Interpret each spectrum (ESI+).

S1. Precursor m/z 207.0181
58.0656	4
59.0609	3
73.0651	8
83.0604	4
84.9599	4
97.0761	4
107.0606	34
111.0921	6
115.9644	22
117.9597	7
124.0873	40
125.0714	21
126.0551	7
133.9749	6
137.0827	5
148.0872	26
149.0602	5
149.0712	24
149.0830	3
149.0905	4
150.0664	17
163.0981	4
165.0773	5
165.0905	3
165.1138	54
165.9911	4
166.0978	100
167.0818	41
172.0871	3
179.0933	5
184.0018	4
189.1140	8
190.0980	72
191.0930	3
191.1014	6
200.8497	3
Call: Reads as inorganic or metal-containing ion. A better scan would help confirm this. Observed at 8.2 min.

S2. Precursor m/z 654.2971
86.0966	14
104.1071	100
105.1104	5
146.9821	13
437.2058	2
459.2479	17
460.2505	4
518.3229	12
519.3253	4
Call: Fragments with one fitting formula: 104.1071 C5H14NO+, 86.0966 C5H12N+. No formula scored well. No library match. Observed at 5.2 min.

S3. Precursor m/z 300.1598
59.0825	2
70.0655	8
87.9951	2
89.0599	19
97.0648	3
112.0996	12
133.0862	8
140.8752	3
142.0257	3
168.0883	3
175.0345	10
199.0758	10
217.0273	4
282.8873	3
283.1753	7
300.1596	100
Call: Peaks explained: 199.0758 C13H11O2+, 97.0648 C6H9O+, 70.0655 C4H8N+. C18H22NO3+; most likely C18H21NO3 as [M+H]+. No structure assigned. Observed at 2.1 min.

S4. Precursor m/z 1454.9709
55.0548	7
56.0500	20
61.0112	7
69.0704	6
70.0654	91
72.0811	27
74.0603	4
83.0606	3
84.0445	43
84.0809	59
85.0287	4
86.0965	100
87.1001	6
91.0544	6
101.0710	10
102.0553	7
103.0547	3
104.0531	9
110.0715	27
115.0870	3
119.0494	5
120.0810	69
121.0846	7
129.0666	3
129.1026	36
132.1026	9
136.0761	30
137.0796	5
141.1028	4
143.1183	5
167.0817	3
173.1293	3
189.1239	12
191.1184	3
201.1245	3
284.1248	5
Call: Fragments with one fitting formula: 120.0810 C8H10N+, 86.0965 C5H12N+, 70.0654 C4H8N+. No formula scored well. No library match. Observed at 3.7 min.

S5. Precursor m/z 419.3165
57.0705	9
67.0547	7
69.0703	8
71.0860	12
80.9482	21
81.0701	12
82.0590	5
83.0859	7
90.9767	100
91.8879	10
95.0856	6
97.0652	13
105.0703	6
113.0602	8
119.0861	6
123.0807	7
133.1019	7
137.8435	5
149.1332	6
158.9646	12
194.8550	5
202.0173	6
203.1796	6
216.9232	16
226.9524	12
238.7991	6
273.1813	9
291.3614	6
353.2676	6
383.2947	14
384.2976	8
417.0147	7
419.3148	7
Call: Precursor loses 2 H2O to 383.2947. The ion is C26H43O4+. A better scan would help confirm this. Some main peaks are unassigned, so the spectrum may be mixed. Observed at 6.3 min.

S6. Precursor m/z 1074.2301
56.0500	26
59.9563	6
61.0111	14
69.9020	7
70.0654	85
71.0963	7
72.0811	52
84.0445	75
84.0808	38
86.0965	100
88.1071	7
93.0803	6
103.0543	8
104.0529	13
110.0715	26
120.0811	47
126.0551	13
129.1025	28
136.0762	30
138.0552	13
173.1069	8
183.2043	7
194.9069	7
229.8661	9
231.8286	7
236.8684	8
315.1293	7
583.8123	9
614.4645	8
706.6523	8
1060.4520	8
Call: Fragments with one fitting formula: 86.0965 C5H12N+, 84.0445 C4H6NO+, 70.0654 C4H8N+. No formula scored well. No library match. Observed at 3.8 min.

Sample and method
Organism: Homo sapiens
Instrument: Q Exactive
Study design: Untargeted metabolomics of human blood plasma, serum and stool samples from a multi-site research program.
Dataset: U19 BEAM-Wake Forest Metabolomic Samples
